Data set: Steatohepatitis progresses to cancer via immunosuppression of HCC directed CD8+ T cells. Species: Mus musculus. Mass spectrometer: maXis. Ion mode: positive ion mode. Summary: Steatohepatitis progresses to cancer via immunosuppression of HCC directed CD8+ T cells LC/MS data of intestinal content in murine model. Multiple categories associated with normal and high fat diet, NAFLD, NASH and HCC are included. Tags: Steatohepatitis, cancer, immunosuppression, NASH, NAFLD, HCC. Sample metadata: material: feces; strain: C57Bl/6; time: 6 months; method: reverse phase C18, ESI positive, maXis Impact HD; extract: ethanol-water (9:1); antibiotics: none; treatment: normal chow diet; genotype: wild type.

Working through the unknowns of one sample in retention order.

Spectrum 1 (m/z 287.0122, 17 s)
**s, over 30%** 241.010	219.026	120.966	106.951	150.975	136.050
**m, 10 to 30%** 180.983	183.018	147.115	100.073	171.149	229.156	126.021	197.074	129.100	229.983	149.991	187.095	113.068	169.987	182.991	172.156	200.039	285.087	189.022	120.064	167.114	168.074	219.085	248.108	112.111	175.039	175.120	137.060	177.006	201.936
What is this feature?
Not annotated.

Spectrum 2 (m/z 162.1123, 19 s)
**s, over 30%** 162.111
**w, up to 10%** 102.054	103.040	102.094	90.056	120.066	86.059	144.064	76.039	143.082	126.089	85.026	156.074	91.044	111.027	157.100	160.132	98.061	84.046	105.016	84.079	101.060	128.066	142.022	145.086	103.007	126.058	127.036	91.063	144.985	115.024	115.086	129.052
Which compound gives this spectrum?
Composition C7H16NO3+; not identified further.

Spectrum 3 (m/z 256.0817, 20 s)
**s, over 30%** 124.039 [C6H6NO2+]
**m, 10 to 30%** 256.084 [C11H14NO6+ (precursor)]	133.050 [C5H9O4+]
**w, up to 10%** 137.045 [C4H9O5+]	118.087	125.042	126.057	110.072	119.090	138.050	129.104	115.039	187.108	196.071	84.083	210.116	86.096	130.087	156.078	97.029	101.060	194.085	152.072
What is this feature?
Ion formula probably C11H14NO6+.
Ranked candidates for C11H13NO6 [M+H]+: ribosylnicotinic acid, O=C([O-])c1ccc[n+](C2OC(CO)C(O)C2O)c1 12%; O=C(OC1OC(CO)C(O)C1O)c1cccnc1 3%; something else 85%

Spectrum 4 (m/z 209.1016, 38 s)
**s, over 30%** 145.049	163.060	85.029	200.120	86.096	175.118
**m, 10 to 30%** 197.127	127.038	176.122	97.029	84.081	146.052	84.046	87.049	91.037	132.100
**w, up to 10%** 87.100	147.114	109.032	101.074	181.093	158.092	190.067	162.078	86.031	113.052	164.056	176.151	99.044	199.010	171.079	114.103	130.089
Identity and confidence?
Neutral losses: C2H6O to 163.060. Low-mass fragments fit 86.096 C5H12N+, 84.081 C5H10N+. Often a marker: 86.096 (leucine or isoleucine immonium); isomers are possible.

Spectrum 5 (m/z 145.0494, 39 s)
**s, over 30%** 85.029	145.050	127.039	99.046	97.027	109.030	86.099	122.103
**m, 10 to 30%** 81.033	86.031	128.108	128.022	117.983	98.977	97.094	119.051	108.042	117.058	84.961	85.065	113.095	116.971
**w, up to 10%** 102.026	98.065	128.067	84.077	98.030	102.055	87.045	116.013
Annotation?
Composition C6H9O4+; not identified further. Possibly formed in the source.

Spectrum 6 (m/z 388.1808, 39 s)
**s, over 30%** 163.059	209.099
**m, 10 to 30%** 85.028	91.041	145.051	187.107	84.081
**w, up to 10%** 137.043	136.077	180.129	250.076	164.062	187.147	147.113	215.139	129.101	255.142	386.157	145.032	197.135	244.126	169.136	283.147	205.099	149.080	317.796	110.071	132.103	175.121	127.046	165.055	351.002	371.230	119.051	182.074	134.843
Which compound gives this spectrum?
Low-mass fragments fit 85.028 C4H5O2+, 84.081 C5H10N+.

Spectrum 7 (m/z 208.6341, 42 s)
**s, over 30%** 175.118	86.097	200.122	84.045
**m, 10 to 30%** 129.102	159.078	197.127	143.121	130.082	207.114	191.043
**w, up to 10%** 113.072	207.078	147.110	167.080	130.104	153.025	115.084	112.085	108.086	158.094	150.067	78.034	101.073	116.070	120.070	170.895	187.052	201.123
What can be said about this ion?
Unknown.

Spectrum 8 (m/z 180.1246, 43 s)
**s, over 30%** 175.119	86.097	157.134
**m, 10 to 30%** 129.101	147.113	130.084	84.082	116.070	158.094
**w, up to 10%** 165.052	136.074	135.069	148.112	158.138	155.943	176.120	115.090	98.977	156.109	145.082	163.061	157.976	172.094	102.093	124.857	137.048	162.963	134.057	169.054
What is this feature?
Low-mass fragments fit 157.134 C8H17N2O+, 148.112 C10H14N+, 86.097 C5H12N+. Often a marker: 86.097 (leucine or isoleucine immonium); isomers are possible.

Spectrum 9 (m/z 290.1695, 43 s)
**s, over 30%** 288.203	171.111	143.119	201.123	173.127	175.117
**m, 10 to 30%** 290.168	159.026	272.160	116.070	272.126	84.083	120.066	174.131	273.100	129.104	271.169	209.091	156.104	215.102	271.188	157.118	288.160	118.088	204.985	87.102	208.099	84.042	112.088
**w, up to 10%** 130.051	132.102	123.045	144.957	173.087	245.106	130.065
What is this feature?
Ion formula probably C12H24N3O5+. A better scan would help confirm this.

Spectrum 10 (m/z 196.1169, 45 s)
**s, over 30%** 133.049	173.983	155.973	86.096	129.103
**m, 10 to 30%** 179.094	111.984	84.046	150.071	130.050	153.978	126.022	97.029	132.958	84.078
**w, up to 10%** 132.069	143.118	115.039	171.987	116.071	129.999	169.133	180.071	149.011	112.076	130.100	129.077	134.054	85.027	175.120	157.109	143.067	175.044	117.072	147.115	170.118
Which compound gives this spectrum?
Ion formula probably C7H18NO5+. A better scan would help confirm this.

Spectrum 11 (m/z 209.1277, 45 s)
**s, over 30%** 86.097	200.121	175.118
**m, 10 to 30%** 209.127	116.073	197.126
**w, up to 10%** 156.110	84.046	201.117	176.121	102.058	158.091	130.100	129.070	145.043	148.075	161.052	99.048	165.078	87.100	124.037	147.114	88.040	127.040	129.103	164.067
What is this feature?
Low-mass fragments fit 86.097 C5H12N+. Often a marker: 86.097 (leucine or isoleucine immonium); isomers are possible.

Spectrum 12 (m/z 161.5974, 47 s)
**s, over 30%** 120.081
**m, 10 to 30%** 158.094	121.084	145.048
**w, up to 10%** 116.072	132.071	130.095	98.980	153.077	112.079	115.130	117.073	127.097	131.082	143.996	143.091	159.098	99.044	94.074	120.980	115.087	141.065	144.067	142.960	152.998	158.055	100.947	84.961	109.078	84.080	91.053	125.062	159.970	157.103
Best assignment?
Not annotated.

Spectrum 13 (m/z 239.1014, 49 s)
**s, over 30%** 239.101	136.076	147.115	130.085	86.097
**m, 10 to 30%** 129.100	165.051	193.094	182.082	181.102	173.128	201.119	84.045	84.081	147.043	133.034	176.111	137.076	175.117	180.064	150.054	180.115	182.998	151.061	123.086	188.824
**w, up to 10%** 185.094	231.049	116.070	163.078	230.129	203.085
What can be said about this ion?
[M+H]+ of C11H14N2O4; a weak lead is Gly-Tyr, NCC(=O)NC(Cc1ccc(O)cc1)C(=O)O or something close to it.

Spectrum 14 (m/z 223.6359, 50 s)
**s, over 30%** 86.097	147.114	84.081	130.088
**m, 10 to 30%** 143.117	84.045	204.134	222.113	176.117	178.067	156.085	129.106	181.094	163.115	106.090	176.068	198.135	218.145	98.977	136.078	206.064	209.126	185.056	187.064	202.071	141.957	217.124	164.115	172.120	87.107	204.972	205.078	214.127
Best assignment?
Not annotated.

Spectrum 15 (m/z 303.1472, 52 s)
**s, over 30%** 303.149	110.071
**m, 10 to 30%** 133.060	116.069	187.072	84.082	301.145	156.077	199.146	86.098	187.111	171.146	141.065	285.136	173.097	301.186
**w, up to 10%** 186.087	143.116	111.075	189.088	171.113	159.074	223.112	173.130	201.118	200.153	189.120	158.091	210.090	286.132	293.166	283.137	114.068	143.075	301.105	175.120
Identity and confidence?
Neutral losses: H2O to 285.136. Low-mass fragments fit 141.065 C6H9N2O2+.

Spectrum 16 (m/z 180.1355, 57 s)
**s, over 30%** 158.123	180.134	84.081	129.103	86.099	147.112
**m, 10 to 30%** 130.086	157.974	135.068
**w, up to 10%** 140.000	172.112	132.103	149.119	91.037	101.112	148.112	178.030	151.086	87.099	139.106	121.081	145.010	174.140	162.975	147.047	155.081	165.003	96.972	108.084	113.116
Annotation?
Low-mass fragments fit 147.112 C6H15N2O2+, 84.081 C5H10N+. Often a marker: 84.081 (lysine or pipecolate immonium); isomers are possible.
